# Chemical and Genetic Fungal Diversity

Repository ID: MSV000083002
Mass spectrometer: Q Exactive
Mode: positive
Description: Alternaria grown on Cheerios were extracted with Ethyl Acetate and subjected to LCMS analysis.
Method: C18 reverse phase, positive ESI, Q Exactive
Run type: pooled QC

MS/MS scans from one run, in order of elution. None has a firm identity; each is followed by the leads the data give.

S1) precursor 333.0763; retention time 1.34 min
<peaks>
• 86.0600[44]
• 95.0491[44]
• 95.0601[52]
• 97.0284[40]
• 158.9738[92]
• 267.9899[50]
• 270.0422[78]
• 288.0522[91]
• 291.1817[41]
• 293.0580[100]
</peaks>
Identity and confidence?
Tentative composition C20H13O5+. The call may need more than this one scan. Much of the strong signal is not assigned to this ion.

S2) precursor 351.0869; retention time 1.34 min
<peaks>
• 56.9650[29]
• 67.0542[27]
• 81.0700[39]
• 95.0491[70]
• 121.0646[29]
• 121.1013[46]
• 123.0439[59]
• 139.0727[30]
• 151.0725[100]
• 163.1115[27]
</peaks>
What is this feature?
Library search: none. Tentative formulas, best first: C15H20NaO6S+ 0.11. By mass alone: 121.1013 C9H13+, 81.0700 C6H9+, 67.0542 C5H7+.

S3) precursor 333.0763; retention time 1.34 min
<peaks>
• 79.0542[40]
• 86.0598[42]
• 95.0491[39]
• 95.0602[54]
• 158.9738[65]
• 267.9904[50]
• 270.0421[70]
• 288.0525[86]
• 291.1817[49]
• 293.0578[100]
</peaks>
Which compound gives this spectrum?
Tentative composition C20H13O5+. The call may need more than this one scan. Much of the strong signal is not assigned to this ion.

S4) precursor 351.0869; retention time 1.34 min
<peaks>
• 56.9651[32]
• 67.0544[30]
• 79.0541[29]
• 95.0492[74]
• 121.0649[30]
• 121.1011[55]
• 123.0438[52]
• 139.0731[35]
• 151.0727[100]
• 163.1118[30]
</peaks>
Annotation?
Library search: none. No confident formula. By mass alone: 121.1011 C9H13+, 121.0649 C8H9O+, 95.0492 C6H7O+, 79.0541 C6H7+, 67.0544 C5H7+.

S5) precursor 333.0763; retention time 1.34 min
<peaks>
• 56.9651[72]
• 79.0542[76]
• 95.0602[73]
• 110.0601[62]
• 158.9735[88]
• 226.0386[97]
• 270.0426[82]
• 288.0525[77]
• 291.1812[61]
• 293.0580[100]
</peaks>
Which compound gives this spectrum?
Tentative composition C20H13O5+. The call may need more than this one scan. Much of the strong signal is not assigned to this ion.

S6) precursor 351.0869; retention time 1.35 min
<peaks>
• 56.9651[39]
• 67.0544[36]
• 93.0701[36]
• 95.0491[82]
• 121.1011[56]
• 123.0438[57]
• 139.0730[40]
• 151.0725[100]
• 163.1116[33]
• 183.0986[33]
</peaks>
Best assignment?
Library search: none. No confident formula. By mass alone: 121.1011 C9H13+, 93.0701 C7H9+, 67.0544 C5H7+.

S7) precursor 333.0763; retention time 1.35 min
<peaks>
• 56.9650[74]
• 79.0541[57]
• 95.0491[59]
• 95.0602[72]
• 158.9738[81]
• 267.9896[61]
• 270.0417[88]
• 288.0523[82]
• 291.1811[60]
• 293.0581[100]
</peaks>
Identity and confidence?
Tentative composition C20H13O5+. The call may need more than this one scan. Much of the strong signal is not assigned to this ion.

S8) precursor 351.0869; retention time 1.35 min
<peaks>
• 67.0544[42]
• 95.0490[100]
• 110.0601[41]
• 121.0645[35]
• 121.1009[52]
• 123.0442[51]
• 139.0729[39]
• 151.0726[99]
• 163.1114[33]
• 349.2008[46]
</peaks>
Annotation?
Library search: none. No confident formula. By mass alone: 123.0442 C7H7O2+, 121.1009 C9H13+, 110.0601 C6H8NO+, 67.0544 C5H7+.

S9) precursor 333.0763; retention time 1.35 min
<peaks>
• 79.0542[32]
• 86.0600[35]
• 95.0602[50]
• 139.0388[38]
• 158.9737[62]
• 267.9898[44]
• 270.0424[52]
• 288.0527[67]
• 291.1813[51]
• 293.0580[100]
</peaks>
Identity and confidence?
Likely metal adduct ion. Estimated probability 0.54.

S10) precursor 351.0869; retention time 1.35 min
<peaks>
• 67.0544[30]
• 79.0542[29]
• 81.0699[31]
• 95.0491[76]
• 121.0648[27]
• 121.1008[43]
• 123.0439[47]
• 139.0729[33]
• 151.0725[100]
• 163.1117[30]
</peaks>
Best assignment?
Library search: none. Tentative formulas, best first: C15H20NaO6S+ 0.11. By mass alone: 121.1008 C9H13+, 121.0648 C8H9O+, 81.0699 C6H9+, 79.0542 C6H7+, 67.0544 C5H7+.

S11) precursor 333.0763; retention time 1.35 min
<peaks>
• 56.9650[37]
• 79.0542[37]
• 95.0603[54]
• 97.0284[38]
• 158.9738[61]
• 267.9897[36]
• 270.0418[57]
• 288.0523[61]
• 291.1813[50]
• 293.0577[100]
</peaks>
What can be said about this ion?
Tentative composition C20H13O5+. The call may need more than this one scan. Much of the strong signal is not assigned to this ion.

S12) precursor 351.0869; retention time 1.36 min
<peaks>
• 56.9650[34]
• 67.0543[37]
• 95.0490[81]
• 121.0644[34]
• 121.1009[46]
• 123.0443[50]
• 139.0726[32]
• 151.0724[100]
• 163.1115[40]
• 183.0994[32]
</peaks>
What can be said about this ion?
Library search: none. No confident formula. By mass alone: 123.0443 C7H7O2+, 121.1009 C9H13+, 67.0543 C5H7+.

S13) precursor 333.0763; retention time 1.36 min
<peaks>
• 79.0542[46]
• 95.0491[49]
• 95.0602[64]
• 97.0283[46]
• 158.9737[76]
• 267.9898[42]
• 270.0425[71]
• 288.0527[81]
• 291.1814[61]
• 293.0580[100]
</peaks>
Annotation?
Tentative composition C20H13O5+. The call may need more than this one scan. Much of the strong signal is not assigned to this ion.

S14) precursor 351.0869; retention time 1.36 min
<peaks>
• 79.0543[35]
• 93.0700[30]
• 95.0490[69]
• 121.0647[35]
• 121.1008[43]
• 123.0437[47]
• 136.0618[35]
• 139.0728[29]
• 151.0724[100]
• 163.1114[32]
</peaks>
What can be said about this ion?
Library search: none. No confident formula. By mass alone: 121.1008 C9H13+, 93.0700 C7H9+, 79.0543 C6H7+.

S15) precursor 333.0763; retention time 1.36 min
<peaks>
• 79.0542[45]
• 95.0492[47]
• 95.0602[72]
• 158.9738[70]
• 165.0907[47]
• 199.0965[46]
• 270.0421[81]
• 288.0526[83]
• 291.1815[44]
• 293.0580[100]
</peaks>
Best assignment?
Likely metal adduct ion. Estimated probability 0.54.
